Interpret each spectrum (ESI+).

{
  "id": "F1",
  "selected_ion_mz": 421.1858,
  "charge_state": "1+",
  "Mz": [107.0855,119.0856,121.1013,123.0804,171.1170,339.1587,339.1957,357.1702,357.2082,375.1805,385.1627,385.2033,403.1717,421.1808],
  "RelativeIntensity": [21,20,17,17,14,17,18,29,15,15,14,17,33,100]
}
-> By mass alone: 171.1170 C13H15+, 123.0804 C8H11O+, 121.1013 C9H13+, 119.0856 C9H11+, 107.0855 C8H11+. No confident formula. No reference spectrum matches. It comes off at 430 s.

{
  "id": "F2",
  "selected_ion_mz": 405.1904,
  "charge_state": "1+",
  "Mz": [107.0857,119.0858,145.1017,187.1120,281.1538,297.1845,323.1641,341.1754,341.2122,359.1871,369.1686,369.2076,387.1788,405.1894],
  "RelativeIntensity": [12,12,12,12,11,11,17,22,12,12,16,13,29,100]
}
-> By mass alone: 119.0858 C9H11+, 107.0857 C8H11+. No confident formula. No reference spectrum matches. It comes off at 445 s.

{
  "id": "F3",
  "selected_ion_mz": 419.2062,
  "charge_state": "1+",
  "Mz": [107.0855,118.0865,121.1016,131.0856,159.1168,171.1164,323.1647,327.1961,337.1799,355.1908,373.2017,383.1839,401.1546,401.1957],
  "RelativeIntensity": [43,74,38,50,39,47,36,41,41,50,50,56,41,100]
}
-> By mass alone: 171.1164 C13H15+, 159.1168 C12H15+, 131.0856 C10H11+, 121.1016 C9H13+, 118.0865 C5H12NO2+, 107.0855 C8H11+. No confident formula. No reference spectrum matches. It comes off at 444 s.

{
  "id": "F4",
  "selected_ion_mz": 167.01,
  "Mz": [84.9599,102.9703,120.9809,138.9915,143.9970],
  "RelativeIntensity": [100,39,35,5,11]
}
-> Reads as calcium adduct ion (CaC3H8N2O2Na+). (p = 0.86). It comes off at 476 s.

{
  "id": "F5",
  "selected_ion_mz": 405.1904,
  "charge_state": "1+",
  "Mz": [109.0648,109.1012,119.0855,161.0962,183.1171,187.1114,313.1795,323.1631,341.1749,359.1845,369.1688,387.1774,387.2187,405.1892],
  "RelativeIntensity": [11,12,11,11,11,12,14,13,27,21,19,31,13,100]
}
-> By mass alone: 119.0855 C9H11+, 109.1012 C8H13+, 109.0648 C7H9O+. No confident formula. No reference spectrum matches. It comes off at 439 s.

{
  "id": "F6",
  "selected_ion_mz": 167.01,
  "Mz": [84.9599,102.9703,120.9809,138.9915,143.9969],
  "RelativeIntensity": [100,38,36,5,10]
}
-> Reads as calcium adduct ion (CaC3H8N2O2Na+). (p = 0.86). It comes off at 460 s.

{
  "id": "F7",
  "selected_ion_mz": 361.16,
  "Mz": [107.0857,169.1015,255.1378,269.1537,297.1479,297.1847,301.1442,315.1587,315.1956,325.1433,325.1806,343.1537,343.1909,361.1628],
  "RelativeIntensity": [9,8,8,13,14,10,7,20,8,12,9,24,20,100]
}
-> By mass alone: 169.1015 C13H13+, 107.0857 C8H11+. No confident formula. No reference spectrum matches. It comes off at 434 s.

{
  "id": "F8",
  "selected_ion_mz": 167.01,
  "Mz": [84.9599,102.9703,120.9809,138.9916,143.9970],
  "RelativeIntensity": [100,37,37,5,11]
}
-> Reads as calcium adduct ion (CaC3H8N2O2Na+). (p = 0.86). It comes off at 443 s.

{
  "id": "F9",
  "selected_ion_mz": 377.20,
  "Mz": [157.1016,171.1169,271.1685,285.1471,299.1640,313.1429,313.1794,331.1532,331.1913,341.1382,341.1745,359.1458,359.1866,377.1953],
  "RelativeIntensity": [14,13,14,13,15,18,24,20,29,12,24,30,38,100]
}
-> Reads as calcium adduct ion (CaC17H36NO3Cl+). (p = 0.52). It comes off at 428 s.

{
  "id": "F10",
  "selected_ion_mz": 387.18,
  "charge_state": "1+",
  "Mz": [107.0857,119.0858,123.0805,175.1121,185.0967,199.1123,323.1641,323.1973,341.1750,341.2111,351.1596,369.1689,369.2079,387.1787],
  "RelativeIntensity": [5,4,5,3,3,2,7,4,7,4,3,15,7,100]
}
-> By mass alone: 123.0805 C8H11O+, 119.0858 C9H11+, 107.0857 C8H11+. No confident formula. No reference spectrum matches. It comes off at 440 s.

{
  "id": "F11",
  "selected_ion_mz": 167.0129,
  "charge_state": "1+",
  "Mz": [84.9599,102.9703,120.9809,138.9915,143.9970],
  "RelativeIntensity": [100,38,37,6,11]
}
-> Likely inorganic or metal-containing ion. (p = 0.80). It comes off at 471 s.

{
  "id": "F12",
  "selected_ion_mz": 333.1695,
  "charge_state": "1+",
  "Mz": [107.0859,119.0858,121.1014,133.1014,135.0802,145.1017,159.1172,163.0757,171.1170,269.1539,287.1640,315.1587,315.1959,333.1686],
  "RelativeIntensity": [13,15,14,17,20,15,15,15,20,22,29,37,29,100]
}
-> By mass alone: 171.1170 C13H15+, 159.1172 C12H15+, 133.1014 C10H13+, 121.1014 C9H13+, 119.0858 C9H11+, 107.0859 C8H11+. No confident formula. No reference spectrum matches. It comes off at 480 s.

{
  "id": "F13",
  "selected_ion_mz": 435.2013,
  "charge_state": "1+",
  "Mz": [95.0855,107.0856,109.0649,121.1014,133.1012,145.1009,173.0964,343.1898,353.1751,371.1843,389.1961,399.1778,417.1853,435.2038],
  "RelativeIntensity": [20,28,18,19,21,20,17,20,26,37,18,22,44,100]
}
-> By mass alone: 133.1012 C10H13+, 121.1014 C9H13+, 109.0649 C7H9O+, 107.0856 C8H11+, 95.0855 C7H11+. No confident formula. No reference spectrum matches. It comes off at 428 s.

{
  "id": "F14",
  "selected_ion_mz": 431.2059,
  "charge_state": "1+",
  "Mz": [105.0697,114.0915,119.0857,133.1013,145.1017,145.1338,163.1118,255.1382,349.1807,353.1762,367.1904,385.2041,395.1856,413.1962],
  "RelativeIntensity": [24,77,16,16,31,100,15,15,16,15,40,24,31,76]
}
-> By mass alone: 163.1118 C11H15O+, 145.1338 C7H17N2O+, 133.1013 C10H13+, 119.0857 C9H11+, 114.0915 C6H12NO+, 105.0697 C8H9+. No confident formula. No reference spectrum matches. It comes off at 433 s.

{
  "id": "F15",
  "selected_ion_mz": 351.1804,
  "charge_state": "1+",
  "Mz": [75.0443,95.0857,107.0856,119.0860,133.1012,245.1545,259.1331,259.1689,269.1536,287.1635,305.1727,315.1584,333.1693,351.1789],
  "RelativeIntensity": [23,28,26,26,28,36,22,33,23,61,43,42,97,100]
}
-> By mass alone: 133.1012 C10H13+, 119.0860 C9H11+, 107.0856 C8H11+, 95.0857 C7H11+, 75.0443 C3H7O2+. No confident formula. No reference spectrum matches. It comes off at 442 s.

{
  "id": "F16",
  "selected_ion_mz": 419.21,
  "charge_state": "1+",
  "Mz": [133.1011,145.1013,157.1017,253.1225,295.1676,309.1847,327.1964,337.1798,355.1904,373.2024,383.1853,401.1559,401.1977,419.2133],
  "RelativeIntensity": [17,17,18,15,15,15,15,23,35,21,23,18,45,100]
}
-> By mass alone: 133.1011 C10H13+. No confident formula. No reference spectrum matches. It comes off at 436 s.

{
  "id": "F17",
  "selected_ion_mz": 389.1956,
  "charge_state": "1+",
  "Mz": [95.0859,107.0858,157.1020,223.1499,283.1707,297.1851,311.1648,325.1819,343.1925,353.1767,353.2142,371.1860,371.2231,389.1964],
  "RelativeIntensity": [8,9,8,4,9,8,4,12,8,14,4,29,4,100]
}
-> By mass alone: 107.0858 C8H11+, 95.0859 C7H11+. No confident formula. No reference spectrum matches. It comes off at 477 s.

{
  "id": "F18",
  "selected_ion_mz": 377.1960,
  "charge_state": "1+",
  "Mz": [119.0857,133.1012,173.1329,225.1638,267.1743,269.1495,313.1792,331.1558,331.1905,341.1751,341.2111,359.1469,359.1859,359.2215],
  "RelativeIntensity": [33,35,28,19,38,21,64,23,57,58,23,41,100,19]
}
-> By mass alone: 173.1329 C13H17+, 133.1012 C10H13+, 119.0857 C9H11+. No confident formula. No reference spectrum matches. It comes off at 466 s.

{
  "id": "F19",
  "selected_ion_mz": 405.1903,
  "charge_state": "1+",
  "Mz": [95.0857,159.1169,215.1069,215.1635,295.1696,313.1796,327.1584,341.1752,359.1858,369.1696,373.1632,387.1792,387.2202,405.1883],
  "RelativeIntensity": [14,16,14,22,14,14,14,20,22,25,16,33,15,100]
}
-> By mass alone: 159.1169 C12H15+, 95.0857 C7H11+. No confident formula. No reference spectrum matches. It comes off at 451 s.

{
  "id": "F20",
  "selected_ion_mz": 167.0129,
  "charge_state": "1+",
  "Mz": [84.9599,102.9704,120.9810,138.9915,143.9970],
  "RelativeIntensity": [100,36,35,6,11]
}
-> Likely inorganic or metal-containing ion. (p = 0.80). It comes off at 465 s.

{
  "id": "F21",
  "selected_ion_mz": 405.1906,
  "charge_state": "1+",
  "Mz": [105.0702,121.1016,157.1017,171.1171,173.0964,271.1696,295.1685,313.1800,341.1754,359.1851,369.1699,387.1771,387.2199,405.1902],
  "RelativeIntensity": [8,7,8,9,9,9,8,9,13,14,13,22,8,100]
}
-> By mass alone: 171.1171 C13H15+, 121.1016 C9H13+, 105.0702 C8H9+. No confident formula. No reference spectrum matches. It comes off at 433 s.

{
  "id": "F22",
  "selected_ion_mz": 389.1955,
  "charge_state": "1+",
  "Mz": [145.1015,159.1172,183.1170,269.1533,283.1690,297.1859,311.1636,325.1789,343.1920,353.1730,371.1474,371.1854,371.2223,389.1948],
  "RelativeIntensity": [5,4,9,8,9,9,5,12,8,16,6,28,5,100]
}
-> By mass alone: 159.1172 C12H15+. No confident formula. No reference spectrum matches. It comes off at 458 s.

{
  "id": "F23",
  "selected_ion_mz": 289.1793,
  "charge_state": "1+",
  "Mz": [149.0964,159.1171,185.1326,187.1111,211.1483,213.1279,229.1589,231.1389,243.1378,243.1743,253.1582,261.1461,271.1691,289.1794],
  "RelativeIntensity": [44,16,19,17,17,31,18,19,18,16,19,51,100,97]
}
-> By mass alone: 159.1171 C12H15+, 149.0964 C10H13O+. No confident formula. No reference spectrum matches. It comes off at 450 s.

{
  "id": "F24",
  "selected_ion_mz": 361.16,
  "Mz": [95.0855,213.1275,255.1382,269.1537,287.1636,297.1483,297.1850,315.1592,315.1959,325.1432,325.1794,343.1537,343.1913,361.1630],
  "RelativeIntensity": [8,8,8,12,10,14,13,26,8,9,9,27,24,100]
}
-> By mass alone: 95.0855 C7H11+. No confident formula. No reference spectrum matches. It comes off at 443 s.

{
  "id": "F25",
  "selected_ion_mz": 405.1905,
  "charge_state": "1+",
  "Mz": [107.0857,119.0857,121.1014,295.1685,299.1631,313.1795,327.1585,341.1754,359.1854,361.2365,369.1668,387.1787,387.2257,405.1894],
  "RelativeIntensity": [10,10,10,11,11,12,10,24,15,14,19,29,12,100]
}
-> By mass alone: 121.1014 C9H13+, 119.0857 C9H11+, 107.0857 C8H11+. No confident formula. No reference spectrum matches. It comes off at 426 s.

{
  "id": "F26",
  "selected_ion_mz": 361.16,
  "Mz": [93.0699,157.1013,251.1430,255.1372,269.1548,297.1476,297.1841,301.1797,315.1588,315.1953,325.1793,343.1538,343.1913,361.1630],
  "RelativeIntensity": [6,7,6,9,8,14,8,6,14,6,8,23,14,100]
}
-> Reads as calcium adduct ion (CaC15H31NO4S+). (p = 0.56). It comes off at 427 s.

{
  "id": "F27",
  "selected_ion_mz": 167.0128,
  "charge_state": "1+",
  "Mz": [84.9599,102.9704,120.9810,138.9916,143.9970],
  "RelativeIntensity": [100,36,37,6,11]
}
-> Likely inorganic or metal-containing ion. (p = 0.80). It comes off at 454 s.

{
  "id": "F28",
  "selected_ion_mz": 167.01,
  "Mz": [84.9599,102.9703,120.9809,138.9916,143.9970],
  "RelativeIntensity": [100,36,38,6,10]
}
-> Reads as calcium adduct ion (CaC3H8N2O2Na+). (p = 0.86). It comes off at 430 s.

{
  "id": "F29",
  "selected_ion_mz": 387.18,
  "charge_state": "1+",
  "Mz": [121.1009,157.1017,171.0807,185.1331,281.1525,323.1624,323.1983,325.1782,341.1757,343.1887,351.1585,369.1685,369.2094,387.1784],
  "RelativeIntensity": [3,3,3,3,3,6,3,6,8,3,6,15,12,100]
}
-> By mass alone: 121.1009 C9H13+. No confident formula. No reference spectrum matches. It comes off at 456 s.

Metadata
Source given for the study: environmental samples
Mass spectrometer: Q Exactive
Study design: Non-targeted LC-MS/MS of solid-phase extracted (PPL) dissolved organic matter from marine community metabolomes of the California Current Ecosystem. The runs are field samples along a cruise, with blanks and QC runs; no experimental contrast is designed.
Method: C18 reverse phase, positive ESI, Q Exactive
Material: seawater dissolved organic matter
Extract: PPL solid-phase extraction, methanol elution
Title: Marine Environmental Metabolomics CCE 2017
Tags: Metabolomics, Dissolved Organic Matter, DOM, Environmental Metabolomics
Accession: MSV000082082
